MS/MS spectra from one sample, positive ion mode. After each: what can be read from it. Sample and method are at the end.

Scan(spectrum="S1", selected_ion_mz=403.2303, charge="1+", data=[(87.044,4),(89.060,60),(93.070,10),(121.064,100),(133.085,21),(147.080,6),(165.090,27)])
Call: Likely OCCOCCOCCOCCOCCOCCOCCOc1ccccc1 (C20H34O8, [M+H]+). Likely class: Phenol ethers. Elutes at 20.3 min.
Annotated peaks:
165.090: C10H13O2+ (*CCOCCOc1ccccc1)
147.080: C10H11O+
133.085: C6H13O3+ (*CCOCCOCCO)
121.064: C8H9O+ (*CCOc1ccccc1)
93.070: C7H9+
89.060: C4H9O2+ (*CCOCCO)
Structure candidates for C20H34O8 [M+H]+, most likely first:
OCCOCCOCCOCCOCCOCCOCCOc1ccccc1, p=72%
none of these, p=28%

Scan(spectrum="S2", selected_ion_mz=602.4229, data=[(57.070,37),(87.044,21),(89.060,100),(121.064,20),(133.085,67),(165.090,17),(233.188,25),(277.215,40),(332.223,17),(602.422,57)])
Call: C32H60NO9+; most likely C32H56O9 as [M+NH4]+. No structure assigned. Elutes at 20.2 min.
Annotated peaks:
602.422: C32H60NO9+ precursor
165.090: C10H13O2+
121.064: C8H9O+
87.044: C4H7O2+
57.070: C4H9+
Structure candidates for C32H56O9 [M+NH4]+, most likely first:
C=COCCOCCOCCOCCOCCOCCOCCOCCOc1ccc(C(C)(C)CC(C)(C)C)cc1 (in silico), p=11%
C=COCCOCCOCCOCCOCCOCCOCCOCCOc1ccc(CCCCCCCC)cc1, p=6%
none of these, p=83%

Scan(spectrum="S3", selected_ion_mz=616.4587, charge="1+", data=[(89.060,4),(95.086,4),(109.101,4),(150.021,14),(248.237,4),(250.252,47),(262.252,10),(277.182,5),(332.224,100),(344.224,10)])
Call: Tentative composition C34H66NO6S+. Elutes at 20.0 min.
Annotated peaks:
344.224: C18H34NO3S+
332.224: C17H34NO3S+
262.252: C18H32N+
250.252: C17H32N+
248.237: C17H30N+
150.021: C4H8NO3S+
109.101: C8H13+

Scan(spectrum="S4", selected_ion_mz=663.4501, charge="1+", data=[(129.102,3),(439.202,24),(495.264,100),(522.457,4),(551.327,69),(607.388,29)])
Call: Likely Tris(2,4-di-tert-butylphenyl)phosphate, CC(C)(C)c1ccc(OP(=O)(Oc2ccc(C(C)(C)C)cc2C(C)(C)C)Oc2ccc(C(C)(C)C)cc2C(C)(C)C)c(C(C)(C)C)c1 (C42H63O4P, [M+H]+). Likely class: Organic phosphoric acids and derivatives. Elutes at 19.9 min.
Annotated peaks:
607.388: C38H56O4P+ (loss of C4H8)
551.327: C34H48O4P+ (loss of C8H16)
495.264: C30H40O4P+ (loss of C12H24)
439.202: C26H32O4P+
Structure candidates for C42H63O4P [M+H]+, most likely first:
Tris(2,4-di-tert-butylphenyl)phosphate, CC(C)(C)c1ccc(OP(=O)(Oc2ccc(C(C)(C)C)cc2C(C)(C)C)Oc2ccc(C(C)(C)C)cc2C(C)(C)C)c(C(C)(C)C)c1, p=80%
tris(3,5-ditert-butylphenyl) phosphate, CC(C)(C)c1cc(OP(=O)(Oc2cc(C(C)(C)C)cc(C(C)(C)C)c2)Oc2cc(C(C)(C)C)cc(C(C)(C)C)c2)cc(C(C)(C)C)c1, p=4%
none of these, p=16%

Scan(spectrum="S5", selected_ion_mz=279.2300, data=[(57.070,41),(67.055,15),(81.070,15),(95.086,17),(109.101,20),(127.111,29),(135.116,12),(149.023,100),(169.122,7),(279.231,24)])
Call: The ion is C18H31O2+. Elutes at 19.7 min.
Annotated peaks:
279.231: C18H31O2+ precursor
169.122: C10H17O2+ (loss of C8H14)
135.116: C10H15+ (loss of C8H16O2)
127.111: C8H15O+ (loss of C10H16O)
109.101: C8H13+ (loss of C10H18O2)
95.086: C7H11+ (loss of C11H20O2)
81.070: C6H9+ (loss of C12H22O2)
67.055: C5H7+
57.070: C4H9+

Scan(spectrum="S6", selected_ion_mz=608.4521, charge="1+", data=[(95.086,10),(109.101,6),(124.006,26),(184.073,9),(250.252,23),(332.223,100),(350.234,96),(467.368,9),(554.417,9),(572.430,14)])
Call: The ion is C32H66NO7S+. Elutes at 20.0 min.
Annotated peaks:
350.234: C17H36NO4S+
250.252: C17H32N+
124.006: C2H6NO3S+
109.101: C8H13+
95.086: C7H11+

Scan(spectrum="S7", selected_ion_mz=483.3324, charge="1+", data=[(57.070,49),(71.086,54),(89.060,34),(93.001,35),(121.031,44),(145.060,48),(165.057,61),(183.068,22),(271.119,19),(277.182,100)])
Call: Fragments with one fitting formula: 145.060 C5H9N2O3+, 89.060 C4H9O2+, 71.086 C5H11+, 57.070 C4H9+. Formula candidates: C24H51O7S+ (79% of fragment height). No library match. Elutes at 20.4 min.

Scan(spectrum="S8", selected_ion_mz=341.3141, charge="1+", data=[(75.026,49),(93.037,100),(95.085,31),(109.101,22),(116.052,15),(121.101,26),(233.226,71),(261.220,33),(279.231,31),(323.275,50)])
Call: Fragments with one fitting formula: 121.101 C9H13+, 109.101 C8H13+, 95.085 C7H11+. No confident formula. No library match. Elutes at 20.4 min.

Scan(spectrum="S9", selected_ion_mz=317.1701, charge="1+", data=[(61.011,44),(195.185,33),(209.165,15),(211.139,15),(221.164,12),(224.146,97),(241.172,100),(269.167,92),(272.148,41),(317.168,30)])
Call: Neutral losses: CH4S to 269.167. Formula candidates: C15H29N2OS2+ (88% of fragment height). Top candidate: [M+H]+ of C15H28N2OS2. Under C15H29N2OS2+: main product ions: 269.167 C14H25N2OS+, 241.172 C13H25N2S+, 224.146 C13H22NS+, 221.164 C13H21N2O+, 209.165 C12H21N2O+, 195.185 C12H23N2+, 61.011 C2H5S+. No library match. Elutes at 19.5 min.

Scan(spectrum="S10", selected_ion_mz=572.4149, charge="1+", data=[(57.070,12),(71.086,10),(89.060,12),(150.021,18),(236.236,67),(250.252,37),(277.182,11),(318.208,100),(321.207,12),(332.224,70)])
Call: Fragments with one fitting formula: 89.060 C4H9O2+, 71.086 C5H11+, 57.070 C4H9+. No confident formula. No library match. Elutes at 19.9 min.

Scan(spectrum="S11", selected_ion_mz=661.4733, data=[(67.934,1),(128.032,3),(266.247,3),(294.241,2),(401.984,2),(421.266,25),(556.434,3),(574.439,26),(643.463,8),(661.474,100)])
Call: C36H66N2NaO7+; most likely C36H66N2O7 as [M+Na]+. No structure assigned. Elutes at 20.7 min.
Annotated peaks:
661.474: C36H66N2NaO7+ precursor
643.463: C36H64N2NaO6+ (loss of H2O)
421.266: C21H38N2NaO5+
294.241: C18H32NO2+
266.247: C17H32NO+
128.032: C3H7NNaO3+
Structure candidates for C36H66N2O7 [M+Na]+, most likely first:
CC(C)CCCCCCCC=CCCC(=O)OC(CCCCCCCCCCC(C)C)CC(=O)NCC(=O)NC(CO)C(=O)O, p=53%
CCCCCC=CCCCCCCCC(=O)OC(CCCCCCCC)CCCCCCC(=O)NCC(=O)NC(CO)C(=O)O, p=13%
none of these, p=34%

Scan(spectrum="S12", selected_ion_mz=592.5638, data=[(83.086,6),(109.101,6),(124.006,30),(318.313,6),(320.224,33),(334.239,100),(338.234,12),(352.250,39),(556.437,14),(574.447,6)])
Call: Tentative composition C38H74NO3+. Much of the strong signal is not assigned to this ion. Elutes at 21.2 min.

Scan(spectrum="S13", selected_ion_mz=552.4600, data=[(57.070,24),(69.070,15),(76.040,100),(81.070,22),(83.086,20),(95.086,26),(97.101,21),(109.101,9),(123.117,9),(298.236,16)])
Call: C33H62NO5+; most likely C33H61NO5 as [M+H]+. No structure assigned. Elutes at 20.1 min.
Annotated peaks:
298.236: C17H32NO3+
123.117: C9H15+
109.101: C8H13+
97.101: C7H13+
95.086: C7H11+
83.086: C6H11+
81.070: C6H9+
76.040: C2H6NO2+
69.070: C5H9+
57.070: C4H9+
Structure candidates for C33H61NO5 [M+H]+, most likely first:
CC(C)CCCCCCCC=CCCC(=O)OC(CCCCCCCCCCC(C)C)CC(=O)NCC(=O)O, p=18%
2-[8-[(Z)-pentadec-9-enoyl]oxyhexadecanoylamino]acetic acid, CCCCCC=CCCCCCCCC(=O)OC(CCCCCCCC)CCCCCCC(=O)NCC(=O)O, p=6%
2-[8-[(Z)-hexadec-9-enoyl]oxypentadecanoylamino]acetic acid, CCCCCCC=CCCCCCCCC(=O)OC(CCCCCCC)CCCCCCC(=O)NCC(=O)O, p=3%
none of these, p=73%

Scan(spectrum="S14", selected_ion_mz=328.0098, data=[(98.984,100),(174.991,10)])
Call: Tentative composition C9H19Cl3O4P+. What was isolated is the M+1 isotope of that ion. Elutes at 19.8 min.

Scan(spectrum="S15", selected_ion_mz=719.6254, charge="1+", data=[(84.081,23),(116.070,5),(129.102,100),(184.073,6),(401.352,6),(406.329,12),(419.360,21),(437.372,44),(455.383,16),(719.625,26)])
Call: Tentatively CCCCCCCC=CCCCCCCCC(=O)OC(CCCC=CCCCCCCCC)CCCCCCCC(=O)NC(CCCN)C(=O)O or a related isomer (C44H82N2O5, [M+H]+). Elutes at 20.6 min.
Annotated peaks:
719.625: C44H83N2O5+ precursor
455.383: C26H51N2O4+
437.372: C26H49N2O3+
401.352: C26H45N2O+
129.102: C6H13N2O+
116.070: C5H10NO2+
84.081: C5H10N+

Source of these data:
Species: Leeuwenhoekiella aequorea
Acquired on: Q Exactive Plus
Preparation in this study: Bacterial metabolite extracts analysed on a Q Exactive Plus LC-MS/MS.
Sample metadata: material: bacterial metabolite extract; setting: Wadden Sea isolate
Title: microbeMASST submission MPI Bremen
